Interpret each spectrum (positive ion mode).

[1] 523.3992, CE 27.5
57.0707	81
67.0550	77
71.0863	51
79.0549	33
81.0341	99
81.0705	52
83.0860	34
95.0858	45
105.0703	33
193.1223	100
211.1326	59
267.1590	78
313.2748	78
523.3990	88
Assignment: Ion C31H55O6+, likely [M+H]+ of C31H54O6; structure open. Confidence 0.82.
Peak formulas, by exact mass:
- 57.0707 = C4H9+
- 67.0550 = C5H7+
- 71.0863 = C5H11+
- 79.0549 = C6H7+
- 81.0341 = C5H5O+
- 81.0705 = C6H9+
- 83.0860 = C6H11+
- 95.0858 = C7H11+
- 105.0703 = C8H9+
- 193.1223 = C12H17O2+
- 211.1326 = C12H19O3+
- 267.1590 = C15H23O4+
- 313.2748 = C19H37O3+
- 523.3990 = C31H55O6+ (precursor)

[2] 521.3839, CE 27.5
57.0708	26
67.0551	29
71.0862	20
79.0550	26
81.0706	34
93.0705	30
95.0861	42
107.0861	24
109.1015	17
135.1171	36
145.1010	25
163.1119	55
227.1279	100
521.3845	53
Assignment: Ion formula probably C31H53O6+. Confidence 0.81.
Peak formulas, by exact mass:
- 57.0708 = C4H9+
- 67.0551 = C5H7+
- 71.0862 = C5H11+
- 79.0550 = C6H7+
- 81.0706 = C6H9+
- 93.0705 = C7H9+
- 95.0861 = C7H11+
- 107.0861 = C8H11+
- 109.1015 = C8H13+
- 135.1171 = C10H15+
- 145.1010 = C11H13+
- 163.1119 = C11H15O+
- 227.1279 = C12H19O4+
- 521.3845 = C31H53O6+ (precursor)

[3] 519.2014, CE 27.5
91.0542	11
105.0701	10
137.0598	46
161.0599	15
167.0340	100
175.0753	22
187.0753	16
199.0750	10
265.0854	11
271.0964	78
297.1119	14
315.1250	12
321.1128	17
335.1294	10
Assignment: Ion formula probably C30H31O8+. Confidence 0.78.
Peak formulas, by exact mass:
- 91.0542 = C7H7+
- 105.0701 = C8H9+
- 137.0598 = C8H9O2+
- 161.0599 = C10H9O2+
- 167.0340 = C8H7O4+
- 175.0753 = C11H11O2+
- 187.0753 = C12H11O2+
- 199.0750 = C13H11O2+
- 265.0854 = C17H13O3+
- 271.0964 = C16H15O4+
- 297.1119 = C18H17O4+
- 321.1128 = C20H17O4+

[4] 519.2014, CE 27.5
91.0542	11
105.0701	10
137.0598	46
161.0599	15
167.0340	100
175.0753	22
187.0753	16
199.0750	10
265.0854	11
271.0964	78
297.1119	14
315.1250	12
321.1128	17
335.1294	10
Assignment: Ion formula probably C30H31O8+. Confidence 0.78.
Peak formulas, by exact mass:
- 91.0542 = C7H7+
- 105.0701 = C8H9+
- 137.0598 = C8H9O2+
- 161.0599 = C10H9O2+
- 167.0340 = C8H7O4+
- 175.0753 = C11H11O2+
- 187.0753 = C12H11O2+
- 199.0750 = C13H11O2+
- 265.0854 = C17H13O3+
- 271.0964 = C16H15O4+
- 297.1119 = C18H17O4+
- 321.1128 = C20H17O4+

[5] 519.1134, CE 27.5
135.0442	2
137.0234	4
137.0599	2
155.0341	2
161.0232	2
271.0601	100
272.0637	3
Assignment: Likely O=C(O)CC(=O)OCC1OC(Oc2cc(O)c3c(=O)cc(-c4ccc(O)cc4)oc3c2)C(O)C(O)C1O or a close isomer (C24H22O13, [M+H]+). Confidence 0.83.
Peak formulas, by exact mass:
- 137.0234 = C7H5O3+
- 271.0601 = C15H11O5+

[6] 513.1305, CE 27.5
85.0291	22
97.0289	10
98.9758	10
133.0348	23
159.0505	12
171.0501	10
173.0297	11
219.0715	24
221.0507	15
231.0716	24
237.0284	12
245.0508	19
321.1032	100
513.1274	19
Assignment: By mass alone: 97.0289 C5H5O2+. Ranked ion formulas (unconfirmed): C23H26N2NaO8S+ 0.22. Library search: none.

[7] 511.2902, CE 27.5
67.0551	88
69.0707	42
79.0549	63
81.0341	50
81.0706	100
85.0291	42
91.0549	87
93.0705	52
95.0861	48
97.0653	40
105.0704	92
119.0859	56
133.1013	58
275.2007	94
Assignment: Ion formula probably C27H43O9+. Confidence 0.81.
Peak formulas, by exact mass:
- 67.0551 = C5H7+
- 69.0707 = C5H9+
- 79.0549 = C6H7+
- 81.0341 = C5H5O+
- 81.0706 = C6H9+
- 85.0291 = C4H5O2+
- 91.0549 = C7H7+
- 93.0705 = C7H9+
- 95.0861 = C7H11+
- 97.0653 = C6H9O+
- 105.0704 = C8H9+
- 119.0859 = C9H11+
- 133.1013 = C10H13+
- 275.2007 = C18H27O2+

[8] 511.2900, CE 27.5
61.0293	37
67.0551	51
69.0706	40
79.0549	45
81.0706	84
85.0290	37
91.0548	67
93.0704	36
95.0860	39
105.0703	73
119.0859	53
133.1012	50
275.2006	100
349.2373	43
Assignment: Ion formula probably C27H43O9+. Confidence 0.81.
Peak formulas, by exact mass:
- 61.0293 = C2H5O2+
- 67.0551 = C5H7+
- 69.0706 = C5H9+
- 79.0549 = C6H7+
- 81.0706 = C6H9+
- 85.0290 = C4H5O2+
- 91.0548 = C7H7+
- 93.0704 = C7H9+
- 95.0860 = C7H11+
- 105.0703 = C8H9+
- 119.0859 = C9H11+
- 133.1012 = C10H13+
- 275.2006 = C18H27O2+
- 349.2373 = C21H33O4+

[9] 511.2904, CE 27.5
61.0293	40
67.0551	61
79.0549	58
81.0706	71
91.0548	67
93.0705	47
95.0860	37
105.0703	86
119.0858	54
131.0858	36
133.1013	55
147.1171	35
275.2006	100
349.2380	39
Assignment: Ion formula probably C27H43O9+. Confidence 0.81.
Peak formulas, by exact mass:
- 61.0293 = C2H5O2+
- 67.0551 = C5H7+
- 79.0549 = C6H7+
- 81.0706 = C6H9+
- 91.0548 = C7H7+
- 93.0705 = C7H9+
- 95.0860 = C7H11+
- 105.0703 = C8H9+
- 119.0858 = C9H11+
- 131.0858 = C10H11+
- 133.1013 = C10H13+
- 147.1171 = C11H15+
- 275.2006 = C18H27O2+
- 349.2380 = C21H33O4+

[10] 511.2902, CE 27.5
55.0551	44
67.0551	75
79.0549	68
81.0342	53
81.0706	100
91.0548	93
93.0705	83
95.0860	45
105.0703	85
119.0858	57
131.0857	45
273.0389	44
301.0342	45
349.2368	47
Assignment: Ion formula probably C27H43O9+. Confidence 0.81.
Peak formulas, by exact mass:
- 55.0551 = C4H7+
- 67.0551 = C5H7+
- 79.0549 = C6H7+
- 81.0342 = C5H5O+
- 81.0706 = C6H9+
- 91.0548 = C7H7+
- 93.0705 = C7H9+
- 95.0860 = C7H11+
- 105.0703 = C8H9+
- 119.0858 = C9H11+
- 131.0857 = C10H11+
- 273.0389 = C14H9O6+
- 349.2368 = C21H33O4+

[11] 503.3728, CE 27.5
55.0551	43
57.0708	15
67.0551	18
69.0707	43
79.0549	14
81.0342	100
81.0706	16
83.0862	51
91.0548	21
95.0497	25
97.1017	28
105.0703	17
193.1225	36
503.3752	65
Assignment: Ion formula probably C31H51O5+. Confidence 0.90.
Peak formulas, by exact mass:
- 55.0551 = C4H7+
- 57.0708 = C4H9+
- 67.0551 = C5H7+
- 69.0707 = C5H9+
- 79.0549 = C6H7+
- 81.0342 = C5H5O+
- 81.0706 = C6H9+
- 83.0862 = C6H11+
- 91.0548 = C7H7+
- 95.0497 = C6H7O+
- 97.1017 = C7H13+
- 105.0703 = C8H9+
- 193.1225 = C12H17O2+
- 503.3752 = C31H51O5+ (precursor)

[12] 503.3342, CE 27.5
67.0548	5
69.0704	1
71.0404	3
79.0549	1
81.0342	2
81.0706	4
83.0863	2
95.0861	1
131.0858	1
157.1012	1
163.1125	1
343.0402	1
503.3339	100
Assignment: By mass alone: 157.1012 C12H13+, 131.0858 C10H11+, 95.0861 C7H11+, 69.0704 C5H9+. No formula scored well. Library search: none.

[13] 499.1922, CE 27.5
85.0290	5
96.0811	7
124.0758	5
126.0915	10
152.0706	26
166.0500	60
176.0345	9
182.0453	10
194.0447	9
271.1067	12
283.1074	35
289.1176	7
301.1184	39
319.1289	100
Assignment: Ion C22H31N2O11+, likely [M+H]+ of C22H30N2O11; structure open. Confidence 0.84.
Peak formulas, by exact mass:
- 85.0290 = C4H5O2+
- 96.0811 = C6H10N+
- 124.0758 = C7H10NO+
- 126.0915 = C7H12NO+
- 152.0706 = C8H10NO2+
- 166.0500 = C8H8NO3+
- 176.0345 = C9H6NO3+
- 182.0453 = C8H8NO4+
- 194.0447 = C9H8NO4+
- 289.1176 = C15H17N2O4+
- 301.1184 = C16H17N2O4+
- 319.1289 = C16H19N2O5+

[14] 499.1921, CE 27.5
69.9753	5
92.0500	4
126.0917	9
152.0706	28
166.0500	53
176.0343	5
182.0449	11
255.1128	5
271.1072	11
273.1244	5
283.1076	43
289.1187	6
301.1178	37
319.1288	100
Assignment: Ion C22H31N2O11+, likely [M+H]+ of C22H30N2O11; structure open. Confidence 0.83.
Peak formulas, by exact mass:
- 92.0500 = C6H6N+
- 126.0917 = C7H12NO+
- 152.0706 = C8H10NO2+
- 166.0500 = C8H8NO3+
- 176.0343 = C9H6NO3+
- 182.0449 = C8H8NO4+
- 255.1128 = C15H15N2O2+
- 271.1072 = C15H15N2O3+
- 273.1244 = C15H17N2O3+
- 289.1187 = C15H17N2O4+
- 301.1178 = C16H17N2O4+
- 319.1288 = C16H19N2O5+

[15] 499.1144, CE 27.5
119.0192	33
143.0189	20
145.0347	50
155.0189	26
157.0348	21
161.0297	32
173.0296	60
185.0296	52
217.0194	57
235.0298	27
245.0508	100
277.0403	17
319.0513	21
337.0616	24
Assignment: Mass differences fit C6H10O5 to 337.0616, C6H12O6 to 319.0513. Ranked ion formulas (unconfirmed): C22H24N2NaO8S+ 0.20. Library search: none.

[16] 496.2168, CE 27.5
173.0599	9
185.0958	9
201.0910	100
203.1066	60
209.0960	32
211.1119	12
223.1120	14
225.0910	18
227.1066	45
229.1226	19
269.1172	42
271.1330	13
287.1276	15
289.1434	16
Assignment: Ranked ion formulas (unconfirmed): C24H34NO10+ 0.38. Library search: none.

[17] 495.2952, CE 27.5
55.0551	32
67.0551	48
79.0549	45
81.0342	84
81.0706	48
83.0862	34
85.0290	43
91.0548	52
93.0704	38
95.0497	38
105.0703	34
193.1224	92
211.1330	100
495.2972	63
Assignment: Ion formula probably C27H43O8+. Confidence 0.83.
Peak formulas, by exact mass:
- 55.0551 = C4H7+
- 67.0551 = C5H7+
- 79.0549 = C6H7+
- 81.0342 = C5H5O+
- 81.0706 = C6H9+
- 83.0862 = C6H11+
- 85.0290 = C4H5O2+
- 91.0548 = C7H7+
- 93.0704 = C7H9+
- 95.0497 = C6H7O+
- 105.0703 = C8H9+
- 193.1224 = C12H17O2+
- 211.1330 = C12H19O3+
- 495.2972 = C27H43O8+ (precursor)

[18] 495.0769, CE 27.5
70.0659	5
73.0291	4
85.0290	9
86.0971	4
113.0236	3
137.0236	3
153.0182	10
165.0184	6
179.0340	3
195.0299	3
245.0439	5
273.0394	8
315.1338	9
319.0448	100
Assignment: [M+H]+ of C21H18O14; a weak lead is Myricetin 3-glucuronide, O=C(O)C1OC(Oc2c(-c3cc(O)c(O)c(O)c3)oc3cc(O)cc(O)c3c2=O)C(O)C(O)C1O or something close to it. Likely class: Flavonoids. Confidence 0.63.
Peak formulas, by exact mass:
- 73.0291 = C3H5O2+
- 85.0290 = C4H5O2+
- 153.0182 = C7H5O4+
- 165.0184 = C8H5O4+
- 245.0439 = C13H9O5+
- 273.0394 = C14H9O6+
- 319.0448 = C15H11O8+
Possible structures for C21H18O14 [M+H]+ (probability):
- 63% Myricetin 3-glucuronide, O=C(O)C1OC(Oc2c(-c3cc(O)c(O)c(O)c3)oc3cc(O)cc(O)c3c2=O)C(O)C(O)C1O
- 37% not listed

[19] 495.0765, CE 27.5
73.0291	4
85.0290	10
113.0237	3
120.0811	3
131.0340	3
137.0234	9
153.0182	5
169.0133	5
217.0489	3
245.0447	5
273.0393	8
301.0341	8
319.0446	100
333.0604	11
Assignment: [M+H]+ of C21H18O14; a weak lead is Myricetin 3-glucuronide, O=C(O)C1OC(Oc2c(-c3cc(O)c(O)c(O)c3)oc3cc(O)cc(O)c3c2=O)C(O)C(O)C1O or something close to it. Likely class: Flavonoids. Confidence 0.62.
Peak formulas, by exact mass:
- 85.0290 = C4H5O2+
- 137.0234 = C7H5O3+
- 153.0182 = C7H5O4+
- 169.0133 = C7H5O5+
- 245.0447 = C13H9O5+
- 273.0393 = C14H9O6+
- 301.0341 = C15H9O7+
- 319.0446 = C15H11O8+
- 333.0604 = C16H13O8+
Possible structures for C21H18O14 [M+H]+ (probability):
- 62% Myricetin 3-glucuronide, O=C(O)C1OC(Oc2c(-c3cc(O)c(O)c(O)c3)oc3cc(O)cc(O)c3c2=O)C(O)C(O)C1O
- 38% not listed

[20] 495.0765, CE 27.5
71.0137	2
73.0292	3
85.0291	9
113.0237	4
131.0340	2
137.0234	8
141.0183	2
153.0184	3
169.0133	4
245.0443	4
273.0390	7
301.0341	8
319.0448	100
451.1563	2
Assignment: [M+H]+ of C21H18O14; a weak lead is Myricetin 3-glucuronide, O=C(O)C1OC(Oc2c(-c3cc(O)c(O)c(O)c3)oc3cc(O)cc(O)c3c2=O)C(O)C(O)C1O or something close to it. Likely class: Flavonoids. Confidence 0.64.
Peak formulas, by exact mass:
- 85.0291 = C4H5O2+
- 137.0234 = C7H5O3+
- 273.0390 = C14H9O6+
- 301.0341 = C15H9O7+
- 319.0448 = C15H11O8+
Possible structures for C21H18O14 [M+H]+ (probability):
- 64% Myricetin 3-glucuronide, O=C(O)C1OC(Oc2c(-c3cc(O)c(O)c(O)c3)oc3cc(O)cc(O)c3c2=O)C(O)C(O)C1O
- 36% not listed

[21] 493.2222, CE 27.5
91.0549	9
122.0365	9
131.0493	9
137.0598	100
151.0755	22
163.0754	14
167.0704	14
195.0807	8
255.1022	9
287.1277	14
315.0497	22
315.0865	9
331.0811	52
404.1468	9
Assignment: Ion formula probably C29H33O7+. Confidence 0.59.
Peak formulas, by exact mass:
- 91.0549 = C7H7+
- 131.0493 = C9H7O+
- 137.0598 = C8H9O2+
- 151.0755 = C9H11O2+
- 163.0754 = C10H11O2+
- 167.0704 = C9H11O3+
- 195.0807 = C14H11O+
- 255.1022 = C16H15O3+
- 287.1277 = C17H19O4+
- 315.0497 = C16H11O7+
- 315.0865 = C17H15O6+
- 331.0811 = C17H15O7+
Possible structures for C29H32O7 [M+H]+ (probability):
- 14% COc1ccc(CC(C(=O)CCc2ccc(O)c(OC)c2)C(=O)CCc2ccc(O)c(OC)c2)cc1
- 86% not listed

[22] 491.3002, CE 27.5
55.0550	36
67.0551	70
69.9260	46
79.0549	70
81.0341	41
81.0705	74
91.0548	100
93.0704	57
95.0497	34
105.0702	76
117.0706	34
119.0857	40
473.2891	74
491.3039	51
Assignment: Mass differences fit H2O to 473.2891. By mass alone: 119.0857 C9H11+, 105.0702 C8H9+, 95.0497 C6H7O+, 91.0548 C7H7+. Commonly read as 91.0548 (benzyl or tropylium), though other structures fit. No formula scored well. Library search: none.

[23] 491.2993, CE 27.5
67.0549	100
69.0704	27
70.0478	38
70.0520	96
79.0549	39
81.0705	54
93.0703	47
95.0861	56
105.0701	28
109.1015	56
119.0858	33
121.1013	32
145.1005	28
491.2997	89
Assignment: By mass alone: 121.1013 C9H13+, 119.0858 C9H11+, 109.1015 C8H13+, 105.0701 C8H9+, 93.0703 C7H9+. No formula scored well. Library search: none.

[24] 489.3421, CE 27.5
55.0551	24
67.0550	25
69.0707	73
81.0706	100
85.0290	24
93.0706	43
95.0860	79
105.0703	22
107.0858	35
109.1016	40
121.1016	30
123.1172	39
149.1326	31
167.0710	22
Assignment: By mass alone: 149.1326 C11H17+, 123.1172 C9H15+, 121.1016 C9H13+, 109.1016 C8H13+, 107.0858 C8H11+, 105.0703 C8H9+, 95.0860 C7H11+. No formula scored well. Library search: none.

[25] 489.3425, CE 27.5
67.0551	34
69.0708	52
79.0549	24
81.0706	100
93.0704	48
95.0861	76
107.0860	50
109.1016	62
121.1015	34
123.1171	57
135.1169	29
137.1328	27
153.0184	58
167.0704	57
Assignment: Ion C26H49O8+, likely [M+H]+ of C26H48O8; structure open. Confidence 0.73.
Peak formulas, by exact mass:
- 67.0551 = C5H7+
- 69.0708 = C5H9+
- 79.0549 = C6H7+
- 81.0706 = C6H9+
- 93.0704 = C7H9+
- 95.0861 = C7H11+
- 107.0860 = C8H11+
- 109.1016 = C8H13+
- 121.1015 = C9H13+
- 123.1171 = C9H15+
- 135.1169 = C10H15+
- 137.1328 = C10H17+
- 153.0184 = C7H5O4+
- 167.0704 = C9H11O3+

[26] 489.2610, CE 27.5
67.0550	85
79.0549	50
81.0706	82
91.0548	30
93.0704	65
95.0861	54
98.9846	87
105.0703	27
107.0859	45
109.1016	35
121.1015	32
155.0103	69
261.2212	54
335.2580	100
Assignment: Ion formula probably C24H42O8P+. Confidence 0.52.
Peak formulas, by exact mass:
- 67.0550 = C5H7+
- 79.0549 = C6H7+
- 81.0706 = C6H9+
- 91.0548 = C7H7+
- 93.0704 = C7H9+
- 95.0861 = C7H11+
- 98.9846 = H4O4P+
- 105.0703 = C8H9+
- 107.0859 = C8H11+
- 109.1016 = C8H13+
- 121.1015 = C9H13+
- 155.0103 = C3H8O5P+
- 261.2212 = C18H29O+
- 335.2580 = C21H35O3+

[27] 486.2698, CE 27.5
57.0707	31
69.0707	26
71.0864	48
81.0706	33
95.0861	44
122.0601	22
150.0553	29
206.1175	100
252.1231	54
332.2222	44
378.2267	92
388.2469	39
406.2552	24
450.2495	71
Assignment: Ion formula probably C24H40NO9+. Confidence 0.78.
Peak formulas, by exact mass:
- 57.0707 = C4H9+
- 69.0707 = C5H9+
- 71.0864 = C5H11+
- 81.0706 = C6H9+
- 95.0861 = C7H11+
- 122.0601 = C7H8NO+
- 150.0553 = C8H8NO2+
- 206.1175 = C12H16NO2+
- 252.1231 = C13H18NO4+
- 332.2222 = C20H30NO3+
- 378.2267 = C21H32NO5+
- 450.2495 = C24H36NO7+

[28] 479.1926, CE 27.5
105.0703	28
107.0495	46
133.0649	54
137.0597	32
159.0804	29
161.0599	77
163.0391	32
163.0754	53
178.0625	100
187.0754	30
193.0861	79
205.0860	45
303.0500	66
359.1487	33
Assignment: Ion C24H31O10+, likely [M+H]+ of C24H30O10; structure open. Confidence 0.78.
Peak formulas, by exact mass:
- 105.0703 = C8H9+
- 107.0495 = C7H7O+
- 133.0649 = C9H9O+
- 137.0597 = C8H9O2+
- 159.0804 = C11H11O+
- 161.0599 = C10H9O2+
- 163.0391 = C9H7O3+
- 163.0754 = C10H11O2+
- 178.0625 = C10H10O3+•
- 187.0754 = C12H11O2+
- 193.0861 = C11H13O3+
- 205.0860 = C12H13O3+
- 303.0500 = C15H11O7+
- 359.1487 = C20H23O6+

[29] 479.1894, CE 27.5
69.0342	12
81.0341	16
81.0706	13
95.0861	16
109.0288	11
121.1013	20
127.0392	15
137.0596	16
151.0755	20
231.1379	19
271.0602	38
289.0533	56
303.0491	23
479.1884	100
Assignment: By mass alone: 151.0755 C9H11O2+, 127.0392 C6H7O3+, 121.1013 C9H13+, 109.0288 C6H5O2+. No formula scored well. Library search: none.

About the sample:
Species named by the depositors: Indigofera bungeana
Mass spectrometer: Q Exactive
Data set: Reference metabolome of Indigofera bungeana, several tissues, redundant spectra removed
